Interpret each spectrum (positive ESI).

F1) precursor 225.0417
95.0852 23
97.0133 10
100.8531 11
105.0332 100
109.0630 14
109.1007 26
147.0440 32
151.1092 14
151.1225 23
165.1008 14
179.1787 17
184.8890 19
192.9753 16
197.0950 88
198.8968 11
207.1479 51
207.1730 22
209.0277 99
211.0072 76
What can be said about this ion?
Not annotated. RT = 29.5 min

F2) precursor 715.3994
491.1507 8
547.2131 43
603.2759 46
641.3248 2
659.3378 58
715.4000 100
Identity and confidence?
Losses from the precursor: C4H8 to 659.3378. Formula candidates: C38H60NaO11+ (100% of fragment height). RT = 29.7 min

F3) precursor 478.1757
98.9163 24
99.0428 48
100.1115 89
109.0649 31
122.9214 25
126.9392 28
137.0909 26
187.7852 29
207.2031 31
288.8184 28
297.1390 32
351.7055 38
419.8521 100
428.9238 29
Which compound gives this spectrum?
Low-mass fragments fit 109.0649 C7H9O+, 100.1115 C6H14N+. RT = 29.9 min

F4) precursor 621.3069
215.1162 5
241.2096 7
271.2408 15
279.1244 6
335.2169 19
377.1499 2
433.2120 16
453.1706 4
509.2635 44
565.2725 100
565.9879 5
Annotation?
The ion is C33H51O7P2+. This scan alone may not settle the call. Much of the strong signal is not assigned to this ion. RT = 30.2 min

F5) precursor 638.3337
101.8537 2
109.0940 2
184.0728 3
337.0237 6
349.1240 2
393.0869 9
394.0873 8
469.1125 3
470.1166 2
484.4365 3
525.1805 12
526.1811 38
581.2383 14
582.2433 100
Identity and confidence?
Tentative composition C33H54NO7P2+. Another ion of the same compound would help confirm this. Much of the strong signal is not assigned to this ion. RT = 30.2 min

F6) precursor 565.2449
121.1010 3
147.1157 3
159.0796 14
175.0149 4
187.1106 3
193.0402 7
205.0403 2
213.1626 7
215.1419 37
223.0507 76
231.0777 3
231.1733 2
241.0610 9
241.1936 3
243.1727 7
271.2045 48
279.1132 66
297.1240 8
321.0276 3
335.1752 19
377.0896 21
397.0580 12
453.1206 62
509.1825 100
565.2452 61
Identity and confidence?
Tentative composition C29H43O7P2+. Estimated probability 0.58. RT = 30.3 min.
Peak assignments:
- 159.0796 C11H11O+
- 175.0149 C6H8O4P+
- 213.1626 C16H21+
- 215.1419 C15H19O+
- 223.0507 C11H12O3P+
- 241.0610 C11H14O4P+
- 243.1727 C17H23O+
- 271.2045 C19H27O+
- 279.1132 C15H20O3P+
- 297.1240 C15H22O4P+
- 377.0896 C15H23O7P2+
- 397.0580 C17H19O7P2+
- 453.1206 C21H27O7P2+
- 509.1825 C25H35O7P2+ (loss of C4H8)
- 565.2452 C29H43O7P2+ precursor

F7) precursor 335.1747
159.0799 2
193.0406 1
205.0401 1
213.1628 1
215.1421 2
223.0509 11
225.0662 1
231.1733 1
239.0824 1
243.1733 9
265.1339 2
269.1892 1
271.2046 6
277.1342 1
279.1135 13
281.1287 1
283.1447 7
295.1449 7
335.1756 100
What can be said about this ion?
Losses from the precursor: C4H8 to 279.1135. Formula candidates: C20H28ClO2+ (100% of fragment height). RT = 30.7 min

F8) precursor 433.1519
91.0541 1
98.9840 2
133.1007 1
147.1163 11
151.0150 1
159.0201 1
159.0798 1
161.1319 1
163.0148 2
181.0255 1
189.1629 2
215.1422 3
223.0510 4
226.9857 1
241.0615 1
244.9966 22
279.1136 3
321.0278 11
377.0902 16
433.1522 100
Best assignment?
Losses from the precursor: C4H8 to 377.0902. Low-mass fragments fit 161.1319 C12H17+, 147.1163 C11H15+. Formula candidates: C19H31O7P2+ (100% of fragment height). RT = 30.8 min

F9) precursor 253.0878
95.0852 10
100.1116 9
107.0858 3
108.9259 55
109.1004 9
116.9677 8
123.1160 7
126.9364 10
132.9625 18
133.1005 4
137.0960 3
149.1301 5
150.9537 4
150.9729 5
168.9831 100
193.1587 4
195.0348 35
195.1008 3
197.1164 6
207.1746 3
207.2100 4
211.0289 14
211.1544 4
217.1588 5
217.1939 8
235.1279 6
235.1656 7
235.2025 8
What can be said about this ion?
Low-mass fragments fit 123.1160 C9H15+, 109.1004 C8H13+, 95.0852 C7H11+. RT = 31.1 min

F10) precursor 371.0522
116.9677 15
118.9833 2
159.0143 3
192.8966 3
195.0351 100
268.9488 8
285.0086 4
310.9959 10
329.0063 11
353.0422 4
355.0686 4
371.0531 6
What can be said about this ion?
Likely metal adduct ion. This scan alone may not settle the call. Estimated probability 0.76. RT = 31.3 min

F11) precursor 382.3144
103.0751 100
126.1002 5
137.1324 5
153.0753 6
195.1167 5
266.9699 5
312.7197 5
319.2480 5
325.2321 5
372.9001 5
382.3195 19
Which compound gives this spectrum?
Low-mass fragments fit 137.1324 C10H17+, 103.0751 C5H11O2+. RT = 31.3 min

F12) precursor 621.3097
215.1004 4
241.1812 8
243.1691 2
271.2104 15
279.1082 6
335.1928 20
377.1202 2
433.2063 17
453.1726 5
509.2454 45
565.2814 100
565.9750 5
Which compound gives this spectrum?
C33H51O7P2+; most likely C33H50O7P2 as [M+H]+. No structure assigned. Class: Benzene and substituted derivatives. This scan alone may not settle the call. Estimated probability 0.89. RT = 31.4 min.
Candidates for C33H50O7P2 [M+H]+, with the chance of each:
- 0.29 CC(C)(C)c1ccc(OP2OCC3(CO2)COP(=O)(Oc2ccc(C(C)(C)C)cc2C(C)(C)C)OC3)c(C(C)(C)C)c1
- 0.03 CC(C)(C)c1ccc(OP2(=O)OCC3(CO2)COP(=O)(c2ccc(C(C)(C)C)cc2C(C)(C)C)OC3)c(C(C)(C)C)c1 (in silico)
- 0.68 other
Peak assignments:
- 433.2063 C24H35O3P2+
- 565.2814 C30H47O6P2+ (loss of C3H4O)

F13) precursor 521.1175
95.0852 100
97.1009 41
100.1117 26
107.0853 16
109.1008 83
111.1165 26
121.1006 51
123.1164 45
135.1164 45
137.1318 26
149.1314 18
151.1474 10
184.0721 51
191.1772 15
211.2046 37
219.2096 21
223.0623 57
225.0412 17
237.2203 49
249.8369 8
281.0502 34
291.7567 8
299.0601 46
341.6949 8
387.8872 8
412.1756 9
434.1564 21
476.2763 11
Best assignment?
Low-mass fragments fit 151.1474 C11H19+, 149.1314 C11H17+, 137.1318 C10H17+, 135.1164 C10H15+, 123.1164 C9H15+, 121.1006 C9H13+, 111.1165 C8H15+, 109.1008 C8H13+, 107.0853 C8H11+, 100.1117 C6H14N+, 97.1009 C7H13+, 95.0852 C7H11+. RT = 31.4 min

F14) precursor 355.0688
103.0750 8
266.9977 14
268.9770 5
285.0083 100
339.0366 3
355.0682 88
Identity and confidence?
Likely siloxane background ion. Estimated probability 0.95. RT = 32.1 min

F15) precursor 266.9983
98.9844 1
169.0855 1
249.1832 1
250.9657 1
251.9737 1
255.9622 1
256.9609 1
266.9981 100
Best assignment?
Likely inorganic or metal-containing ion. Estimated probability 0.80. RT = 32.1 min

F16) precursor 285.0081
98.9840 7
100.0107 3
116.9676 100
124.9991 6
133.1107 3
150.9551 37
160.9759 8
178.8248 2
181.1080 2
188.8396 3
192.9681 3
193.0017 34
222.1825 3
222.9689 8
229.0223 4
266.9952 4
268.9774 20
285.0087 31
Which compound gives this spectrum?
Likely inorganic or metal-containing ion. Estimated probability 0.80. RT = 32.2 min

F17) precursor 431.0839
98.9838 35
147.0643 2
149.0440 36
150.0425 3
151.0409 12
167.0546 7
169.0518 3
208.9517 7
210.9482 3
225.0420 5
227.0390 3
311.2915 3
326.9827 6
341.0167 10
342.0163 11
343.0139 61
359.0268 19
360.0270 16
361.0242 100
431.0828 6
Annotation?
Likely metal adduct ion. Estimated probability 0.54. RT = 32.2 min

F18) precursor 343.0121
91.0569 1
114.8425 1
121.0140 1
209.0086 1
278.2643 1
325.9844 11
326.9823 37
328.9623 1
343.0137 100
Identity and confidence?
Formula candidates: C9H12N4NaO5S2+ (74% of fragment height). RT = 32.4 min

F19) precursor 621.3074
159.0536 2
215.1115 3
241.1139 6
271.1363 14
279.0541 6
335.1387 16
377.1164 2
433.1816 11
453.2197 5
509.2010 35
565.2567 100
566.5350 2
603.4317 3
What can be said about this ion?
The ion is C33H51O7P2+. This scan alone may not settle the call. Much of the strong signal is not assigned to this ion. RT = 32.6 min

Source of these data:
Source: Mus musculus
Mass spectrometer: LTQ Orbitrap Velos Pro
This injection: time: 2 days; material: lung; method: lipidomics LC-MS/MS positive mode, LTQ Orbitrap Velos Pro
Dataset: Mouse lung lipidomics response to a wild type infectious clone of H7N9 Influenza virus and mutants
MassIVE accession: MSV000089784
